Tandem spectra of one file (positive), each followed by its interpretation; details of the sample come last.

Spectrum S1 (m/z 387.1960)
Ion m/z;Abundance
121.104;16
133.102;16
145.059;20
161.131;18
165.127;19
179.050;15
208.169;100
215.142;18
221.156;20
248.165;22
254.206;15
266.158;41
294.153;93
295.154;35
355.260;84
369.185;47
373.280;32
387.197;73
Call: By mass alone: 133.102 C10H13+. RT 313 s.

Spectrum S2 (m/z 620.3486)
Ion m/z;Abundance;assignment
86.099;32;
156.082;8;C11H10N+
159.031;7;
199.181;16;C11H23N2O+
201.106;69;C9H17N2OS+
202.113;6;C7H16N5S+
227.178;11;
229.101;60;
230.102;8;
279.172;24;C15H23N2O3+
342.184;59;
343.191;14;
455.271;68;
456.271;11;
531.046;8;
618.071;7;
618.381;18;
620.346;100;precursor
Call: Best ion formula, uncertain: C31H50N5O6S+. Confidence 0.55. RT 335 s.

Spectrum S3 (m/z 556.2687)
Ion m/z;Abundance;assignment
76.024;12;
119.086;14;C9H11+
130.052;9;
133.102;14;C10H13+
162.022;25;C5H8NO3S+
179.049;36;
189.166;20;
308.092;9;C10H18N3O6S+
324.200;11;C18H30NO2S+
333.205;13;C15H29N2O6+
427.230;50;
428.227;18;C25H34NO3S+
504.317;9;
520.302;11;
522.327;11;
536.234;9;
554.256;11;
556.272;100;precursor
Call: Best ion formula, uncertain: C26H42N3O8S+. Class: Carboxylic acids and derivatives. Confidence 0.53. RT 340 s.

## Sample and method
Sample origin: Mus musculus
Instrument: maXis
Preparation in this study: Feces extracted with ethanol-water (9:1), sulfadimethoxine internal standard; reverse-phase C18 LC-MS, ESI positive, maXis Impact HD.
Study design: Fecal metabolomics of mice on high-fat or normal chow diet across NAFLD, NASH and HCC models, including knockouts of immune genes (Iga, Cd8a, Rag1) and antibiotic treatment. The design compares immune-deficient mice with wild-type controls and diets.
Sample: treatment: high-fat diet; extract: ethanol-water (9:1); time: 11 months; strain: C57Bl/6; material: feces; method: reverse phase C18, ESI positive, maXis Impact HD; health: SI, NASH, obese, CD8KO; antibiotics: none; genotype: Cd8a knockout
Data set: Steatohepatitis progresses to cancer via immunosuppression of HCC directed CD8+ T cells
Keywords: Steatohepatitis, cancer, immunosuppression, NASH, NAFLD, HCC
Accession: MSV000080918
